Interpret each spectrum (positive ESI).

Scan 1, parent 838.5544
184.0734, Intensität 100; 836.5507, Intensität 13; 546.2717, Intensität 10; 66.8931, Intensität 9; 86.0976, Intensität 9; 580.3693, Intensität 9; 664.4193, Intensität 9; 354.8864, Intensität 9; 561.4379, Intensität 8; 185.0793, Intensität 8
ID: Ion formula probably C46H81NO10P+. Estimated probability 0.62. Retention time: 8.8 min.
Peak formulas, by exact mass: 664.4193 = C33H63NO10P+ (loss of C13H18)

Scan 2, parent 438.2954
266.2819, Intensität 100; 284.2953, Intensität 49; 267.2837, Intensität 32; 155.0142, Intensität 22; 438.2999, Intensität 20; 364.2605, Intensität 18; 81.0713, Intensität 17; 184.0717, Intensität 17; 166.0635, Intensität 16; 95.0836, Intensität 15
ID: Ion formula probably C21H45NO6P+. Retention time: 6.9 min.

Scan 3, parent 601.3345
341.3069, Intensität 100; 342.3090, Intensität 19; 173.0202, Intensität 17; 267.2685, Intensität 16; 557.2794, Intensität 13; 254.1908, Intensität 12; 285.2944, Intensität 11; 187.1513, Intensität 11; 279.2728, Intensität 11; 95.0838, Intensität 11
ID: A weak lead: LPI 18:0, C27H53O12P, [M+H]+. This scan alone may not settle the call. Estimated probability 0.69. Retention time: 7.3 min.
Peak formulas, by exact mass: 173.0202 = C3H10O6P+; 267.2685 = C18H35O+; 341.3069 = C21H41O3+

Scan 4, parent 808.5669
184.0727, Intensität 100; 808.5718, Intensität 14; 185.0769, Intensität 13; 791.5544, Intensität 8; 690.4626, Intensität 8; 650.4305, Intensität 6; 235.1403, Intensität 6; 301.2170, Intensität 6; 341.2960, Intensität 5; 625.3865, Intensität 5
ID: Likely formula C42H82NO11P ([M+H]+, ion C42H83NO11P+). Class: Glycerophospholipids. Estimated probability 0.79. Retention time: 7.8 min.
Structure candidates, most likely first: CCCCCCCCCCCCCCCC(=O)OCC(COP(=O)([O-])OCC[N+](C)(C)C)OC(=O)CCCCCCCC1OOC(CCCCCCCC)O1 as [M+H]+: 38%; CCCCCCCCCCCCCCCC(=O)OCC(COP(=O)(O)OCC[N+](C)(C)C)OC(=O)CCCCCCCC1OOOC1CCCCCCCC as [M]+: 7%; not listed: 55%
Peak formulas, by exact mass: 301.2170 = C20H29O2+; 808.5718 = C42H83NO11P+ precursor

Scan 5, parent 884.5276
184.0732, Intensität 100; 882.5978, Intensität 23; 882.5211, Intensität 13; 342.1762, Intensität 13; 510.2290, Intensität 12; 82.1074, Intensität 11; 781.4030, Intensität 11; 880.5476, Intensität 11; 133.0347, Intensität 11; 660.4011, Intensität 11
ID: Ion formula probably C46H79NO13P+. Estimated probability 0.58. Retention time: 8.3 min.
Peak formulas, by exact mass: 342.1762 = C13H28NO9+; 510.2290 = C18H41NO13P+; 660.4011 = C37H59NO7P+

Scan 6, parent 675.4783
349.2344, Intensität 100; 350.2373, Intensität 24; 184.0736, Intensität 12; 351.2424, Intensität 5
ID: Ion formula probably C38H68NaO8+. Estimated probability 0.64. Retention time: 7.2 min.
Peak formulas, by exact mass: 349.2344 = C19H34NaO4+

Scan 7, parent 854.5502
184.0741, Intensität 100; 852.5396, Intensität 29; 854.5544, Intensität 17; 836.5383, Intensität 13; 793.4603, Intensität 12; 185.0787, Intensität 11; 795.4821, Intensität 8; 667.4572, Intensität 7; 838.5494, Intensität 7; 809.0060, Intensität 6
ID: Ion formula probably C46H81NO11P+. Estimated probability 0.58. Retention time: 8.4 min.
Peak formulas, by exact mass: 795.4821 = C43H72O11P+ (loss of C3H9N); 836.5383 = C46H79NO10P+ (loss of H2O); 854.5544 = C46H81NO11P+ precursor

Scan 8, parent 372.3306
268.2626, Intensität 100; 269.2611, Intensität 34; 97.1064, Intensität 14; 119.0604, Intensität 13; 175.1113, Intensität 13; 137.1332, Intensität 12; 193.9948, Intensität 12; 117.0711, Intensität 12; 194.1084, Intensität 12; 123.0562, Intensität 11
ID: Ion formula probably C21H43N2O3+. What was isolated is the M+1 isotope of that ion. Estimated probability 0.59. Retention time: 6.1 min.

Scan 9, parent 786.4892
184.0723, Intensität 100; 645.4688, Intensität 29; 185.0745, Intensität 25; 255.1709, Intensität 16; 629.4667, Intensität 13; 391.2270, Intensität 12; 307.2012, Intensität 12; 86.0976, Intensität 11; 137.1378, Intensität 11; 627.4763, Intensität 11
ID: Ion formula probably C41H73NO11P+. Estimated probability 0.55. Retention time: 8.2 min.
Peak formulas, by exact mass: 255.1709 = C11H28O4P+; 391.2270 = C26H31O3+; 627.4763 = C36H68O6P+ (loss of C5H5NO5); 629.4667 = C39H66O4P+ (loss of C2H7NO7)

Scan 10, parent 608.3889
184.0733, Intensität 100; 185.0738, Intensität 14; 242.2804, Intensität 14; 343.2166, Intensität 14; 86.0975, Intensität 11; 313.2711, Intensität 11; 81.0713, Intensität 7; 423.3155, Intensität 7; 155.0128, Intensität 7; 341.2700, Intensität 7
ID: A weak lead: PC 22:1;O, C30H58NO9P, [M+H]+. This scan alone may not settle the call. Estimated probability 0.69. Retention time: 7.1 min.
Peak formulas, by exact mass: 341.2700 = C20H37O4+

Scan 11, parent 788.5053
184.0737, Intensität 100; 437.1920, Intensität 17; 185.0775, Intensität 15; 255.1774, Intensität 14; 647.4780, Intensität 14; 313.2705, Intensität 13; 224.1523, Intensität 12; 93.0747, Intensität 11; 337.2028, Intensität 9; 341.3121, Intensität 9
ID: Ion formula probably C41H75NO11P+. Estimated probability 0.58. Retention time: 8.2 min.
Peak formulas, by exact mass: 337.2028 = C19H29O5+; 437.1920 = C19H34O9P+; 647.4780 = C39H68O5P+ (loss of C2H7NO6)

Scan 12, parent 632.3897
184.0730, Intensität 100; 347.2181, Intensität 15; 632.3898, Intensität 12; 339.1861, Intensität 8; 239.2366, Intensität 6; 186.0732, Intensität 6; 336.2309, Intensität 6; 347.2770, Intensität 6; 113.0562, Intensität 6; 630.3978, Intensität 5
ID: Ion formula probably C32H59NO9P+. This scan alone may not settle the call. Estimated probability 0.88. Retention time: 7.5 min.
Peak formulas, by exact mass: 239.2366 = C16H31O+; 632.3898 = C32H59NO9P+ precursor

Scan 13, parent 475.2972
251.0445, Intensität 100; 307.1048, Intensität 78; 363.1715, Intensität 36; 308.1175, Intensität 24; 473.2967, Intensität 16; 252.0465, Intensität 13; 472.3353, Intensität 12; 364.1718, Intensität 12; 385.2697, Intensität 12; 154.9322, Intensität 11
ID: The ion is C28H44O4P+. This scan alone may not settle the call. Retention time: 8.7 min.

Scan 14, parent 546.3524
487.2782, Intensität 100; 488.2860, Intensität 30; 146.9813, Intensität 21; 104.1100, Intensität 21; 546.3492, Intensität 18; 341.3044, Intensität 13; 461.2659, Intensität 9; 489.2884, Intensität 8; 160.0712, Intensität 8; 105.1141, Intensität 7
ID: A weak lead: LPC 18:0, C26H54NO7P, [M+Na]+. Estimated probability 0.60. Retention time: 7.5 min.
Peak formulas, by exact mass: 146.9813 = C2H5NaO4P+; 341.3044 = C21H41O3+; 461.2659 = C21H43NaO7P+ (loss of C5H11N); 487.2782 = C23H45NaO7P+ (loss of C3H9N); 546.3492 = C26H54NNaO7P+ precursor

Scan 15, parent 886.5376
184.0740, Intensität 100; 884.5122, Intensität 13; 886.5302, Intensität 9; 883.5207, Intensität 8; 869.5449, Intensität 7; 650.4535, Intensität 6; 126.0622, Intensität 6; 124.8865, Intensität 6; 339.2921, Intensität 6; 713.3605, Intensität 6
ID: Ion formula probably C46H81NO13P+. This scan alone may not settle the call. Estimated probability 0.77. Retention time: 7.8 min.
Structure candidates for C46H80NO13P [M+H]+, most likely first: CCCCCC(O)C=CC1C(O)CC(O)C1CC(=O)CCCCC(=O)OCC(COP(=O)([O-])OCC[N+](C)(C)C)OC(=O)CCCCCCCCc1oc(CCC)c(C)c1C: 4%; CCCCCC(O)C=CC1OC(O)CC(O)C1CC=CCCCC(=O)OC(COC(=O)CCCCCCCCc1oc(CCC)c(C)c1C)COP(=O)([O-])OCC[N+](C)(C)C: 4%; CCCCCC(O)C=CC1C(O)CC(O)C1CC(=O)CCCCC(=O)OC(COC(=O)CCCCCCCCc1oc(CCC)c(C)c1C)COP(=O)([O-])OCC[N+](C)(C)C: 3%; not listed: 89%
Peak formulas, by exact mass: 650.4535 = C37H65NO6P+

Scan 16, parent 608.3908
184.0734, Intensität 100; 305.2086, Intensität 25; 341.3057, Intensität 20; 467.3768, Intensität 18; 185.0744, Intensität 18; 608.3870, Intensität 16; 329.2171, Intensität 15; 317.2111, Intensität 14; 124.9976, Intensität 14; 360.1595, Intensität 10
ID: Ion formula probably C30H59NO9P+. Class: Glycerophospholipids. Estimated probability 0.58. Retention time: 7.9 min.
Peak formulas, by exact mass: 317.2111 = C20H29O3+; 341.3057 = C21H41O3+; 608.3870 = C30H59NO9P+ precursor

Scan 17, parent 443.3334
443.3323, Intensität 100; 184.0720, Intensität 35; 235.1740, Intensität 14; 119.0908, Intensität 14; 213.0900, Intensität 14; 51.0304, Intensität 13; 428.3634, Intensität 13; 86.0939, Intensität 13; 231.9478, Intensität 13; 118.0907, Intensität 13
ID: Formula: undetermined. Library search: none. Retention time: 8.0 min.

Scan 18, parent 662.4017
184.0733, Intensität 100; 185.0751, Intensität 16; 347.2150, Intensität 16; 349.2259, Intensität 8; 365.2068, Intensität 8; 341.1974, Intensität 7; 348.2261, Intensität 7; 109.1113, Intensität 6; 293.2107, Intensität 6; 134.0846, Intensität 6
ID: A weak lead: PS 27:2, C33H60NO10P, [M+H]+. Estimated probability 0.51. Retention time: 7.7 min.
Peak formulas, by exact mass: 293.2107 = C18H29O3+; 341.1974 = C18H29O6+; 365.2068 = C17H34O6P+

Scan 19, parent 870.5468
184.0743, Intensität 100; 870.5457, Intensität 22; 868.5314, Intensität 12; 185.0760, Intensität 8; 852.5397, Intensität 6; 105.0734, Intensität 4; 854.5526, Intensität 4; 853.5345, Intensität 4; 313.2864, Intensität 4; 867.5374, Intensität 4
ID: Likely formula C46H80NO12P ([M+H]+, ion C46H81NO12P+). Class: Glycerophospholipids. Estimated probability 0.83. Retention time: 7.8 min.
Peak formulas, by exact mass: 852.5397 = C46H79NO11P+ (loss of H2O); 870.5457 = C46H81NO12P+ precursor

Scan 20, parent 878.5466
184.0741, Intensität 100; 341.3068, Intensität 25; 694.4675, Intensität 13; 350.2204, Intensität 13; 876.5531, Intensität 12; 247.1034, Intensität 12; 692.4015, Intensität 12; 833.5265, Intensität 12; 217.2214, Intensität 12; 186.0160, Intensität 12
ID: Ion formula probably C46H82NNaO11P+. Another ion of the same compound would help confirm this. Estimated probability 0.67. Retention time: 8.3 min.
Peak formulas, by exact mass: 341.3068 = C21H41O3+; 833.5265 = C45H79NaO10P+ (loss of CH3NO)

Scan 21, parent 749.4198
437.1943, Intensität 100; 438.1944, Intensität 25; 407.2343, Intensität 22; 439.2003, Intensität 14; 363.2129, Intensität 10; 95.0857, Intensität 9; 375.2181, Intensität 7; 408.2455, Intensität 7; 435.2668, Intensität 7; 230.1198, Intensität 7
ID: Fragments with one fitting formula: 95.0857 C7H11+. Formula: undetermined. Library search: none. Retention time: 6.1 min.

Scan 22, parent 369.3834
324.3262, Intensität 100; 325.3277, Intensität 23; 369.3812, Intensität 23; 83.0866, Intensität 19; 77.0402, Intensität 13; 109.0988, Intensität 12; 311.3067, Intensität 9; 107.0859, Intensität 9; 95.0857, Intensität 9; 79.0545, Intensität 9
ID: Likely formula C23H48N2O ([M+H]+, ion C23H49N2O+). Estimated probability 0.78. Retention time: 8.0 min.
Structure candidates for C23H48N2O [M+H]+, most likely first: Stearamidopropyl dimethylamine, CCCCCCCCCCCCCCCCCC(=O)NCCCN(C)C: 46%; N-[3-(dimethylamino)propyl]-16-methylheptadecanamide, CC(C)CCCCCCCCCCCCCCC(=O)NCCCN(C)C: 13%; N-[1-(dimethylamino)propan-2-yl]octadecanamide, CCCCCCCCCCCCCCCCCC(=O)NC(C)CN(C)C: 4%; not listed: 37%
Peak formulas, by exact mass: 79.0545 = C6H7+; 95.0857 = C7H11+; 107.0859 = C8H11+; 311.3067 = C19H39N2O+ (loss of C4H10); 324.3262 = C21H42NO+ (loss of C2H7N); 369.3812 = C23H49N2O+ precursor

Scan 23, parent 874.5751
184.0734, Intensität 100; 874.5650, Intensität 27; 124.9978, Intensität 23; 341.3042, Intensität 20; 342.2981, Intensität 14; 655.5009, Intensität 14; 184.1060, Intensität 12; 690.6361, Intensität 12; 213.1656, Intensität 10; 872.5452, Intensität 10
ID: Ion formula probably C46H85NO12P+. This scan alone may not settle the call. Estimated probability 0.79. Retention time: 8.9 min.
Peak formulas, by exact mass: 341.3042 = C21H41O3+; 690.6361 = C44H84NO4+ (loss of C2HO8P)

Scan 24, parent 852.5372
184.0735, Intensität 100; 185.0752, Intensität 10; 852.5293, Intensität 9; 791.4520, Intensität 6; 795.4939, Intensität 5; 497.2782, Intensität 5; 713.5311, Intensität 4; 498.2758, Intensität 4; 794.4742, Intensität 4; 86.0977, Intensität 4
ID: Likely formula C46H78NO11P ([M+H]+, ion C46H79NO11P+). Class: Glycerophospholipids. Estimated probability 0.80. Retention time: 8.7 min.
Structure candidates for C46H78NO11P [M+H]+, most likely first: CCC=CCC=CCC=CCCCCCCCC(=O)OCC(COP(=O)([O-])OCC[N+](C)(C)C)OC(=O)CCCC=CCC1C(=O)CC(O)C1C=CC(O)CCCCC: 4%; CCC=CCC=CCC=CCCCCCCCC(=O)OC(COC(=O)CCCC=CCC1C(=O)CC(O)C1C=CC(O)CCCCC)COP(=O)([O-])OCC[N+](C)(C)C: 3%; CCC=CCC=CCC=CCCCCCCCC(=O)OCC(COP(=O)([O-])OCC[N+](C)(C)C)OC(=O)CCCC=CCC1C(O)CC(=O)C1C=CC(O)CCCCC: 3%; not listed: 90%

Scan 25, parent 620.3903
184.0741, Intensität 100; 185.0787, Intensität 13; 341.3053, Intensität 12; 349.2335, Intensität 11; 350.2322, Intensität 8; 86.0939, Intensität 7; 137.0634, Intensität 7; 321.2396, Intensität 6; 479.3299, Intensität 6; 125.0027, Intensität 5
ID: Ion formula probably C31H59NO9P+. Retention time: 7.3 min.
Peak formulas, by exact mass: 341.3053 = C21H41O3+; 350.2322 = C20H32NO4+; 479.3299 = C28H48O4P+ (loss of C3H11NO5)

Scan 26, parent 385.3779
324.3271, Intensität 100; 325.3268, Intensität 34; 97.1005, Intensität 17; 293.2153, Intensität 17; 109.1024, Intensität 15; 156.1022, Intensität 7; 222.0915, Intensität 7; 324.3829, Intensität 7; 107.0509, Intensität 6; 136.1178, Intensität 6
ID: Ion formula probably C23H49N2O2+. Estimated probability 0.60. Retention time: 7.7 min.
Structure candidates for C23H48N2O2 [M+H]+, most likely first: N,N-dimethyl-3-(octadecanoylamino)propan-1-amine oxide, CCCCCCCCCCCCCCCCCC(=O)NCCC[N+](C)(C)[O-]: 14%; not listed: 86%
Peak formulas, by exact mass: 97.1005 = C7H13+; 156.1022 = C8H14NO2+; 324.3271 = C21H42NO+ (loss of C2H7NO)

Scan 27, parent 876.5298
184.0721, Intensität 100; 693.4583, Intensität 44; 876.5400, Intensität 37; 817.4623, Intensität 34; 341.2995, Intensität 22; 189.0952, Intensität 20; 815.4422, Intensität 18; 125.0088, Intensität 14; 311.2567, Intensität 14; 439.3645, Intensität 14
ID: Ion formula probably C46H80NNaO11P+. Another ion of the same compound would help confirm this. Estimated probability 0.56. Retention time: 8.4 min.
Peak formulas, by exact mass: 125.0088 = C2H5O6+; 817.4623 = C43H71NaO11P+ (loss of C3H9N); 876.5400 = C46H80NNaO11P+ precursor

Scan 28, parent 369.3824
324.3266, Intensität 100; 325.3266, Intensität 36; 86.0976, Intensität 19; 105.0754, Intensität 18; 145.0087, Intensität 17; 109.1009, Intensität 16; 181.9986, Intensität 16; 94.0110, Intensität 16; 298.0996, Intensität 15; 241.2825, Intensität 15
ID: Ion formula probably C23H49N2O+. Retention time: 8.6 min.

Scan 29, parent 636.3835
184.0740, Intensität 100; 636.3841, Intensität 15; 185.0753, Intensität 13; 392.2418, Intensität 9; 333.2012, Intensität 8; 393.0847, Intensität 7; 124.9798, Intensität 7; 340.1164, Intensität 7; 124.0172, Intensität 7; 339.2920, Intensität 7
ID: Ion formula probably C31H59NO10P+. This scan alone may not settle the call. Estimated probability 0.70. Retention time: 6.9 min.

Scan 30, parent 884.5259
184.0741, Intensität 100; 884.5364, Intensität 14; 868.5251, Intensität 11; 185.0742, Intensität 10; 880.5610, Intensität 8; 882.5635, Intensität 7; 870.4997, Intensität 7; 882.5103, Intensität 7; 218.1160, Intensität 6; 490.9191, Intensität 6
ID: Ion formula probably C46H79NO13P+. This scan alone may not settle the call. Estimated probability 0.77. Retention time: 7.8 min.

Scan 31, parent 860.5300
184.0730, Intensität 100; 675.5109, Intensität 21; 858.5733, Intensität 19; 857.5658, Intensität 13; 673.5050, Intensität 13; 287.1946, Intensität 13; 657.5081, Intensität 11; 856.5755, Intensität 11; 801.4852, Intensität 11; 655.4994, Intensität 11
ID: Ion formula probably C44H79NO13P+. This scan alone may not settle the call. Estimated probability 0.69. Retention time: 8.9 min.
Peak formulas, by exact mass: 675.5109 = C41H72O5P+ (loss of C3H7NO8)

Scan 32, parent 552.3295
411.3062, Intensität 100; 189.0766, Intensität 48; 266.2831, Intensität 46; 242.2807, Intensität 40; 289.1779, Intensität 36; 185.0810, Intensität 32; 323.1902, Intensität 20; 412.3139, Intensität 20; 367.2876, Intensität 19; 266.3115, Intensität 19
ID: Ion formula probably C26H51NO9P+. This scan alone may not settle the call. Retention time: 7.1 min.

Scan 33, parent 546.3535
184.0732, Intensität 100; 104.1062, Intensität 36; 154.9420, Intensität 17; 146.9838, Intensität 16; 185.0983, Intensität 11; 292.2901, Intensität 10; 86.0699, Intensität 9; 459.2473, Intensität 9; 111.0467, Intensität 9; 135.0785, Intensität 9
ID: Ion formula probably C28H53NO7P+. Class: Glycerophospholipids. Estimated probability 0.84. Retention time: 6.8 min.
Peak formulas, by exact mass: 104.1062 = C5H14NO+; 146.9838 = C4H4O4P+

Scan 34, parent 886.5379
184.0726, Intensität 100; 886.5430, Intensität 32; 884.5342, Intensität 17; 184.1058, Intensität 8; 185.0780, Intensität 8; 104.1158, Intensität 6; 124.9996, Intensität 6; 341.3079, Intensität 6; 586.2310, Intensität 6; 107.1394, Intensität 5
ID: Ion formula probably C46H81NO13P+. This scan alone may not settle the call. Estimated probability 0.81. Retention time: 7.3 min.
Structure candidates for C46H80NO13P [M+H]+, most likely first: CCCCCC(O)C=CC1OC(O)CC(O)C1CC=CCCCC(=O)OC(COC(=O)CCCCCCCCc1oc(CCC)c(C)c1C)COP(=O)([O-])OCC[N+](C)(C)C: 6%; CCCCCC(O)C=CC1OC(O)CC(O)C1CC=CCCCC(=O)OCC(COP(=O)([O-])OCC[N+](C)(C)C)OC(=O)CCCCCCCCc1oc(CCC)c(C)c1C: 6%; CCCCCC(O)C=CC1C(O)CC(O)C1CC(=O)CCCCC(=O)OCC(COP(=O)([O-])OCC[N+](C)(C)C)OC(=O)CCCCCCCCc1oc(CCC)c(C)c1C: 3%; not listed: 85%
Peak formulas, by exact mass: 124.9996 = C2H6O4P+; 886.5430 = C46H81NO13P+ precursor

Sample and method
Organism: Mus musculus
MS platform: maXis
Study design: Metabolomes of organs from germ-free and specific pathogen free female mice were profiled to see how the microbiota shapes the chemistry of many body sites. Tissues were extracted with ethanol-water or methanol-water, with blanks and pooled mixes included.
Sample: genotype: specific pathogen free; extract: ethanol-water (9:1); health: healthy; method: extraction ethanol-water (9:1); C18 positive ESI; sex: female
Title: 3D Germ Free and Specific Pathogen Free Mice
